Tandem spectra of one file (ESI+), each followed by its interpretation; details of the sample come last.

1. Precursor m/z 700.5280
vs (60-100%): 700.5238 [C39H75NO7P+ (precursor)] | s (25-60%): 337.2729 [C21H37O3+] 364.2599 [C18H39NO4P+] | m (5-25%): 559.5117 [C37H67O3+] | w (0-5%): 266.2835 279.2654 313.2758 388.2663 460.2825 [C23H43NO6P+] 682.5214
ID: Tentatively the lipid PE O-34:3 (C39H74NO7P, [M+H]+). Observed at 6.8 min.

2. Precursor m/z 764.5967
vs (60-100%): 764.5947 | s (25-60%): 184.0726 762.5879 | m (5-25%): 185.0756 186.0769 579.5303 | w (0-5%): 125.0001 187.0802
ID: Tentative composition C43H84NNaO6P+. This ion alone may not settle the call. Observed at 6.8 min.

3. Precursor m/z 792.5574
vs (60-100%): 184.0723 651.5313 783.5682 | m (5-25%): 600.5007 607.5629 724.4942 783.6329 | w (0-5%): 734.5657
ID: Tentative composition C45H79NO8P+. A better scan would help confirm this. Observed at 6.8 min.

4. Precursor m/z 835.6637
vs (60-100%): 184.0726 [C5H15NO4P+] | s (25-60%): 824.6138 | m (5-25%): 185.0752 652.5325 776.5236 812.6127 | w (0-5%): 651.5300 775.5216 832.9243
ID: Tentatively the lipid SM 44:5;O2 (C49H91N2O6P, [M+H]+). Observed at 7.2 min.

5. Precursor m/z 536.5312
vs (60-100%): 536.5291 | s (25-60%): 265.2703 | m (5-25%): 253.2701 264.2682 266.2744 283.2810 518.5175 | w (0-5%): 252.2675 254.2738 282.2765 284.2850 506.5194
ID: Tentative composition C35H68NO2+. What was isolated is the M+2 isotope of that ion. Observed at 7.2 min.

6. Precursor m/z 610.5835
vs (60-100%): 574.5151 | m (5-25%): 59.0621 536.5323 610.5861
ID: Likely inorganic or metal-containing ion. Observed at 7.2 min.

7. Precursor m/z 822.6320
vs (60-100%): 822.6321 [C48H89NO7P+ (precursor)] | s (25-60%): 184.0729 [C5H15NO4P+] | m (5-25%): 812.6159 | w (0-5%): 185.0757 764.6044
ID: Tentatively the lipid PC O-40:5 (C48H88NO7P, [M+H]+). Observed at 7.2 min.

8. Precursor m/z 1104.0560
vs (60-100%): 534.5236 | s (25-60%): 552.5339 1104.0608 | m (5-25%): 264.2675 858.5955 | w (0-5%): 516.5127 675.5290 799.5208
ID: Tentative composition C70H139N2O6+. Some main peaks are unassigned, so the spectrum may be mixed. Observed at 7.2 min.

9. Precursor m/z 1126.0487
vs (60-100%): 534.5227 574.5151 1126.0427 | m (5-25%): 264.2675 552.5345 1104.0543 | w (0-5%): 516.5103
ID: Tentative composition C70H138N2NaO6+. Some main peaks are unassigned, so the spectrum may be mixed. Observed at 7.2 min.

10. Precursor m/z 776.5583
vs (60-100%): 776.5574 [C45H79NO7P+ (precursor)] | s (25-60%): 385.2734 | m (5-25%): 392.2917 635.5382 [C43H71O3+] | w (0-5%): 307.2983 508.2801 [C27H43NO6P+] 758.5457
ID: Tentatively the lipid PE O-40:7 (C45H78NO7P, [M+H]+). Observed at 7.3 min.

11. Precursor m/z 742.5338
vs (60-100%): 742.5346 [C39H78NNaO8P+ (precursor)] | m (5-25%): 337.2724 579.5331 601.5140 [C37H70NaO4+] 699.4926 [C37H73NaO8P+ (loss of C2H5N)] 728.5569 | w (0-5%): 164.0072 [C2H8NNaO4P+] 184.0725 392.2900 429.2355 [C20H39NaO6P+] 469.3527 551.5021 587.5369 [C37H72NaO3+] 619.5292 707.5778
ID: Tentative composition C39H78NNaO8P+. Likely class: Glycerophospholipids. A better scan would help confirm this. Observed at 7.4 min.

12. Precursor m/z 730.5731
vs (60-100%): 589.5551 [C39H73O3+] 730.5740 [C41H81NO7P+ (precursor)] | m (5-25%): 279.1141 [C15H20O3P+] 605.3123
ID: Tentative composition C41H81NO7P+. Likely class: Glycerophospholipids. Observed at 7.5 min.

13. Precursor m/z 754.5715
vs (60-100%): 613.5536 [C41H73O3+] 754.5725 [C43H81NO7P+ (precursor)] | m (5-25%): 605.5477 [C39H73O4+] 746.5933
ID: Tentative composition C43H81NO7P+. Observed at 7.5 min.

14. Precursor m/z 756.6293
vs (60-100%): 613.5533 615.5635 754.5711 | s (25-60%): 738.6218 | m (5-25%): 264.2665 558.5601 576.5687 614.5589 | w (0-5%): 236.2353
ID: [M+H]+ of HexCer 38:1;O2, C44H85NO8. Observed at 7.5 min.

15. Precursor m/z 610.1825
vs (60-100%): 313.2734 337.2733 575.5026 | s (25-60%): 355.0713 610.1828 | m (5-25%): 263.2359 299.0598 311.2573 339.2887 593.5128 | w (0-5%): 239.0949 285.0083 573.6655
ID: Likely siloxane background ion. A better scan would help confirm this. Observed at 7.6 min.

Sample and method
Organism: Mus musculus
Material: plasma
Time: 10 months
Treatment: maternal Western high-fat diet, no BPA
Data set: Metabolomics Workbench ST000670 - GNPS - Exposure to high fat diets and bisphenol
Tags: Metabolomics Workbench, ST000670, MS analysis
